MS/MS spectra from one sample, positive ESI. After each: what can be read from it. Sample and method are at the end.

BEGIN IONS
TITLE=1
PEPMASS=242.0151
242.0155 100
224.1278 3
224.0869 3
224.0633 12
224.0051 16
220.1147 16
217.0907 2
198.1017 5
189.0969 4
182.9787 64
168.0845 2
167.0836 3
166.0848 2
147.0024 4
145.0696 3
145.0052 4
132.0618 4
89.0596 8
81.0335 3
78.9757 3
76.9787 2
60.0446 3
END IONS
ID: Neutral losses: H2O to 224.0051. No formula scored well. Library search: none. Eluted at 9.6 min.

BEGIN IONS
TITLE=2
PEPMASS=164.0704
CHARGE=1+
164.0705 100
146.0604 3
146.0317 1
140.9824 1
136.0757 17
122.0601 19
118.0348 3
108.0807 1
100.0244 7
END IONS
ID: C9H10NO2+; most likely C9H9NO2 as [M+H]+. No structure assigned. This scan alone may not settle the call. Eluted at 9.5 min.
Peak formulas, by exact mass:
108.0807: C7H10N+
122.0601: C7H8NO+
136.0757: C8H10NO+
146.0604: C9H8NO+
164.0705: C9H10NO2+ (precursor)
Structure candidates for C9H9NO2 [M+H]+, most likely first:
7-Hydroxy-3,4-dihydrocarbostyril, O=C1CCc2ccc(O)cc2N1: 0.10
O=C1CCc2cc(O)ccc2N1: 0.03
O=C1CCc2cccc(O)c2N1: 0.03
none of these: 0.84

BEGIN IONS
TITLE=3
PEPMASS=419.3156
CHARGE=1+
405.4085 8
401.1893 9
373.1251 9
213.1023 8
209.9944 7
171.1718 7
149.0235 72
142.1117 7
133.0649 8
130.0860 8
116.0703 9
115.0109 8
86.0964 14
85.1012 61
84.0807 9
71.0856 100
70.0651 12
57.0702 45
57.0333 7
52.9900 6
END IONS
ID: Small ions: 130.0860 C6H12NO2+, 116.0703 C5H10NO2+, 86.0964 C5H12N+, 85.1012 C6H13+, 84.0807 C5H10N+, 71.0856 C5H11+, 70.0651 C4H8N+, 57.0702 C4H9+, 57.0333 C3H5O+. No formula scored well. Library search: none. Eluted at 9.5 min.

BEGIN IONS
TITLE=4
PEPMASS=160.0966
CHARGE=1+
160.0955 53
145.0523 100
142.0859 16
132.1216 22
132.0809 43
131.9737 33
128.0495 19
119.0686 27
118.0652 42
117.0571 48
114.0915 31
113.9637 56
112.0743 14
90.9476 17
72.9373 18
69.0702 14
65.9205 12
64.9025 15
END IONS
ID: C7H14NO3+; most likely C7H13NO3 as [M+H]+. No structure assigned. Eluted at 9.5 min.

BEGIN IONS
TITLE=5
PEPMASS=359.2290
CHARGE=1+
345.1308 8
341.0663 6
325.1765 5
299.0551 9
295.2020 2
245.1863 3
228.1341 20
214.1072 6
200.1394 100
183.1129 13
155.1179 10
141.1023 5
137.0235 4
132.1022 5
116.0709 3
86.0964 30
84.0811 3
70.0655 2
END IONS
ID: [M+H]+ of C16H30N4O5; a weak lead is Asn-Leu-Ile, CCC(C)C(NC(=O)C(CC(C)C)NC(=O)C(N)CC(N)=O)C(=O)O or something close to it. Class: Polypeptides. Eluted at 9.5 min.
Peak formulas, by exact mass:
86.0964: C5H12N+
132.1022: C6H14NO2+
137.0235: C7H5O3+
141.1023: C7H13N2O+
155.1179: C8H15N2O+
183.1129: C9H15N2O2+
200.1394: C9H18N3O2+
214.1072: C10H16NO4+
228.1341: C10H18N3O3+

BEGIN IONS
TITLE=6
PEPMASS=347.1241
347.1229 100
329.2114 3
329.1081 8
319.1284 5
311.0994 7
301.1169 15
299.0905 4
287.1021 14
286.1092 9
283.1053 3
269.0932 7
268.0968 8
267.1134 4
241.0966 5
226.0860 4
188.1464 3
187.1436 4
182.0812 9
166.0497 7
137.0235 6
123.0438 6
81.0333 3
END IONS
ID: Tentative composition C17H19N2O6+. Eluted at 9.5 min.
Peak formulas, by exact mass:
81.0333: C5H5O+
123.0438: C7H7O2+
137.0235: C7H5O3+
166.0497: C8H8NO3+
182.0812: C9H12NO3+
226.0860: C14H12NO2+
241.0966: C14H13N2O2+
267.1134: C16H15N2O2+
268.0968: C16H14NO3+
283.1053: C13H17NO6+•
287.1021: C15H15N2O4+
319.1284: C16H19N2O5+
347.1229: C17H19N2O6+ (precursor)

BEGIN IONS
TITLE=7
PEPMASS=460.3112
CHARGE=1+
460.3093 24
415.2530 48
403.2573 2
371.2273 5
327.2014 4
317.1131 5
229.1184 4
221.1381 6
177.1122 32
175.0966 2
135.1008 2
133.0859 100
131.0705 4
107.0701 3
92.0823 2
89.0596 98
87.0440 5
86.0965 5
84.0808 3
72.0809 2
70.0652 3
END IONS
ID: [M+NH4]+ of C20H42O10; best candidate, uncertain: PEG-10EO, CCOCCOCCOCCOCCOCCOCCOCCOCCOCCO. Class: Organooxygen compounds. Eluted at 9.5 min.
Peak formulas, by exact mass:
87.0440: C4H7O2+
89.0596: C4H9O2+
131.0705: C6H11O3+
133.0859: C6H13O3+
177.1122: C8H17O4+
221.1381: C10H21O5+
371.2273: C16H35O9+
415.2530: C18H39O10+
460.3093: C20H46NO10+ (precursor)
Structure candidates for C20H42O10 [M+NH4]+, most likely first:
PEG-10EO, CCOCCOCCOCCOCCOCCOCCOCCOCCOCCO: 0.53
none of these: 0.47

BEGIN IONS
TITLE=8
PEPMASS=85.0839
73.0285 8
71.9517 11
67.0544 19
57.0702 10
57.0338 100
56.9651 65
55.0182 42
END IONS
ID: Tentative composition C5H10N+. What was isolated is the M+1 isotope of that ion. Eluted at 9.6 min.

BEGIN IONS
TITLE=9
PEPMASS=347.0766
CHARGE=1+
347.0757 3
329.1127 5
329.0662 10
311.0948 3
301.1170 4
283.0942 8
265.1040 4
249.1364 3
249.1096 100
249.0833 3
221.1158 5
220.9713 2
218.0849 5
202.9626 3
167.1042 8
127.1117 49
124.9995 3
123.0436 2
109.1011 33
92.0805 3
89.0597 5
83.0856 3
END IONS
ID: C12H20NaO8S+; most likely C12H20O8S as [M+Na]+. No structure assigned. Eluted at 9.4 min.
Peak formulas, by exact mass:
89.0597: C4H9O2+
109.1011: C8H13+
127.1117: C8H15O+
167.1042: C8H16NaO2+
249.1096: C12H18NaO4+
265.1040: C12H18NaO5+
329.0662: C12H18NaO7S+
347.0757: C12H20NaO8S+ (precursor)

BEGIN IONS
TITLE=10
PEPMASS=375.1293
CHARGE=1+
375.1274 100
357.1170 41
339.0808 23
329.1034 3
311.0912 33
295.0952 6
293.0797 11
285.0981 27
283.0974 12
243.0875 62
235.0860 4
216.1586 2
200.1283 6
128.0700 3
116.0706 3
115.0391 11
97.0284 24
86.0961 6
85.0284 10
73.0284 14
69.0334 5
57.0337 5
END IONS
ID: Neutral losses: C5H8O4 to 243.0875. Small ions: 115.0391 C5H7O3+, 97.0284 C5H5O2+, 86.0961 C5H12N+, 85.0284 C4H5O2+, 73.0284 C3H5O2+, 69.0334 C4H5O+, 57.0337 C3H5O+. No formula scored well. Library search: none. Eluted at 9.4 min.

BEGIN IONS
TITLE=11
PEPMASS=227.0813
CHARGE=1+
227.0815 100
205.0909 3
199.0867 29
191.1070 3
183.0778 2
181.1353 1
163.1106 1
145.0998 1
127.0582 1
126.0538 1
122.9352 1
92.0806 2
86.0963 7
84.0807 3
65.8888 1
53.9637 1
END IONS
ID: Tentative composition C13H11N2O2+. Eluted at 9.4 min.
Peak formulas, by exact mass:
199.0867: C12H11N2O+
227.0815: C13H11N2O2+ (precursor)

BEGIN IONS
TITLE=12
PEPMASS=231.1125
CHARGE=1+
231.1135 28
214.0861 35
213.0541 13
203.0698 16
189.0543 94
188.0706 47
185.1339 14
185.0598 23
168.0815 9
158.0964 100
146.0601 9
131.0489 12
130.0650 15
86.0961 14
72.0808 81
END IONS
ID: [M+H]+ of C13H14N2O2, probably Tetrahydroharman-3-carboxylic acid, CC1NC(C(=O)O)Cc2c1[nH]c1ccccc21. Class: Harmala alkaloids. Eluted at 9.5 min.
Peak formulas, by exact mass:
72.0808: C4H10N+
130.0650: C9H8N+ indolylmethyl (quinolinium)
131.0489: C9H7O+
146.0601: C9H8NO+
158.0964: C11H12N+
168.0815: C12H10N+
185.0598: C12H9O2+
188.0706: C11H10NO2+
214.0861: C13H12NO2+
231.1135: C13H15N2O2+ (precursor)
Structure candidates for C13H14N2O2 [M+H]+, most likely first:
Tetrahydroharman-3-carboxylic acid, CC1NC(C(=O)O)Cc2c1[nH]c1ccccc21: 0.85
none of these: 0.15

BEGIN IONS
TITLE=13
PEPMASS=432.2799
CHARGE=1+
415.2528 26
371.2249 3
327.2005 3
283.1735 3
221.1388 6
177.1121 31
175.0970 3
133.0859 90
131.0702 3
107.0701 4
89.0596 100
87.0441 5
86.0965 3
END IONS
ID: [M+NH4]+ of C18H38O10, probably Nonaethylene glycol, OCCOCCOCCOCCOCCOCCOCCOCCOCCO. Class: Organooxygen compounds. Eluted at 9.5 min.
Peak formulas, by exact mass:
87.0441: C4H7O2+
89.0596: C4H9O2+ from *CCOCCO
133.0859: C6H13O3+ from *CCOCCOCCO
177.1121: C8H17O4+ from *CCOCCOCCOCCO
221.1388: C10H21O5+ from *CCOCCOCCOCCOCCO
415.2528: C18H39O10+
Structure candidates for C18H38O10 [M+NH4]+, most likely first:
Nonaethylene glycol, OCCOCCOCCOCCOCCOCCOCCOCCOCCO: 0.88
none of these: 0.12

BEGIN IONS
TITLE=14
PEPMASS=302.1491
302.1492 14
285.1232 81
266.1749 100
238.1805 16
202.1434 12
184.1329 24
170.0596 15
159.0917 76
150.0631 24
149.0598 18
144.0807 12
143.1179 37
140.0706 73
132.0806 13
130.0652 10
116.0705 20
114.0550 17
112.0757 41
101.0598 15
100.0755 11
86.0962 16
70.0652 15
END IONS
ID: The ion is C16H20N3O3+. Class: Carboxylic acids and derivatives. Eluted at 9.4 min.
Peak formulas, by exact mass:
70.0652: C4H8N+
86.0962: C5H12N+
100.0755: C5H10NO+
101.0598: C5H9O2+
112.0757: C6H10NO+
114.0550: C5H8NO2+
116.0705: C5H10NO2+
130.0652: C9H8N+
132.0806: C9H10N+
140.0706: C7H10NO2+
143.1179: C7H15N2O+
144.0807: C10H10N+
149.0598: C9H9O2+
159.0917: C10H11N2+
170.0596: C11H8NO+
285.1232: C16H17N2O3+
302.1492: C16H20N3O3+ (precursor)

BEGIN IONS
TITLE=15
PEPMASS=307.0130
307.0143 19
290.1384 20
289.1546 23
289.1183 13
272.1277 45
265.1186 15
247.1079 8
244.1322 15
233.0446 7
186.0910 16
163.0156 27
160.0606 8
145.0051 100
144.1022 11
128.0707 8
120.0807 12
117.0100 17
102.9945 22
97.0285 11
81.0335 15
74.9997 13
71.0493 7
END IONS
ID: Small ions: 97.0285 C5H5O2+, 81.0335 C5H5O+, 71.0493 C4H7O+. No formula scored well. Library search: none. Eluted at 9.6 min.

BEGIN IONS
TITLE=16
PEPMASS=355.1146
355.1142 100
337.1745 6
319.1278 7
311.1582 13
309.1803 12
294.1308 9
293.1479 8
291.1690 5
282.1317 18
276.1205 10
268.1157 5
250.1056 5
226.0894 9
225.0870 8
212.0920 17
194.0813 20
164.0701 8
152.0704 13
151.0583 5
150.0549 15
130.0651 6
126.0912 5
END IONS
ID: Small ions: 152.0704 C8H10NO2+, 130.0651 C9H8N+, 126.0912 C7H12NO+. Often a marker: 130.0651 (indole methylene); isomers are possible. No formula scored well. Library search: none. Eluted at 9.5 min.

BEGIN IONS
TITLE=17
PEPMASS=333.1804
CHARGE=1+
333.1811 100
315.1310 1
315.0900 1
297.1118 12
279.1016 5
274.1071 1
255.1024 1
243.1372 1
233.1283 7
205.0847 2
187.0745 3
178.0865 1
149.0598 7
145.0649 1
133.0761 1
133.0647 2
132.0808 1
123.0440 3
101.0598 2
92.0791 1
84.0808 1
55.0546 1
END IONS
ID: Small ions: 133.0761 C8H9N2+, 132.0808 C9H10N+, 123.0440 C7H7O2+, 101.0598 C5H9O2+, 84.0808 C5H10N+, 55.0546 C4H7+. No formula scored well. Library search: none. Eluted at 9.5 min.

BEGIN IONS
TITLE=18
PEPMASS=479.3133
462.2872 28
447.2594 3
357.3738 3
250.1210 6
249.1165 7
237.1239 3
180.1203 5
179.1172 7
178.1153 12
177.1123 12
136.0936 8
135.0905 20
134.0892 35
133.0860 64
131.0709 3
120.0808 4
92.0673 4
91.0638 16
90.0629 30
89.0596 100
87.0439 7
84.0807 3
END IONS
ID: Neutral losses: NH3 to 462.2872. Small ions: 133.0860 C6H13O3+, 89.0596 C4H9O2+, 87.0439 C4H7O2+. Often a marker: 133.0860 (polyethylene glycol unit), 89.0596 (polyethylene glycol unit); isomers are possible. No formula scored well. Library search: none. Eluted at 9.6 min.

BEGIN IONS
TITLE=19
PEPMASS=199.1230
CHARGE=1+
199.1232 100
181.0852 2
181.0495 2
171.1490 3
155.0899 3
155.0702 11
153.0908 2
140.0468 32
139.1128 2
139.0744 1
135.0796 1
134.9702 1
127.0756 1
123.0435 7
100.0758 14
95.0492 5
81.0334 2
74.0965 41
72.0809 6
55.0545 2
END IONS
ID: Small ions: 74.0965 C4H12N+. No formula scored well. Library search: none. Eluted at 9.5 min.

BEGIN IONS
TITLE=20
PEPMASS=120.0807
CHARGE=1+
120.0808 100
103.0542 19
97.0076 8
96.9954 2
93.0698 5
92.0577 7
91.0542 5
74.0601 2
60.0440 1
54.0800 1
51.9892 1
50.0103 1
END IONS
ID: The ion is C8H10N+. This scan alone may not settle the call. Eluted at 9.5 min.
Peak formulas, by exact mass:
91.0542: C7H7+
93.0698: C7H9+
103.0542: C8H7+
120.0808: C8H10N+ (precursor)

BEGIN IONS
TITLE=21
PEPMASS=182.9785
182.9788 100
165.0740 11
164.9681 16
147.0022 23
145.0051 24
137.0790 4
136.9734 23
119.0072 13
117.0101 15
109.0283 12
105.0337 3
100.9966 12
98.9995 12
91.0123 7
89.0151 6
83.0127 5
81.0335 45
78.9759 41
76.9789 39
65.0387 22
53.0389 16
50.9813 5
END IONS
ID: Neutral losses: H2O to 164.9681, HCl to 147.0022, CH2O2 to 136.9734. No formula scored well. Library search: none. Eluted at 9.5 min.

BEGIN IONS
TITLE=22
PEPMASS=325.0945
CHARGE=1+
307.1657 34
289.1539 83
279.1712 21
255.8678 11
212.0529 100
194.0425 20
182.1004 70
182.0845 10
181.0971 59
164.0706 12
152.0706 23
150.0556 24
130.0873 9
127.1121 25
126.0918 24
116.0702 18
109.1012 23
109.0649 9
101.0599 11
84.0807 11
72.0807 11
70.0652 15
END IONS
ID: Tentative composition C16H18KN2O3+. This ion alone may not settle the call. Eluted at 9.4 min.

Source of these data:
Source: Homo sapiens
This injection: method: LC-MS/MS positive, data-dependent MS2 setting IE1; material: stool; treatment: vegan diet; extract: wet
Dataset: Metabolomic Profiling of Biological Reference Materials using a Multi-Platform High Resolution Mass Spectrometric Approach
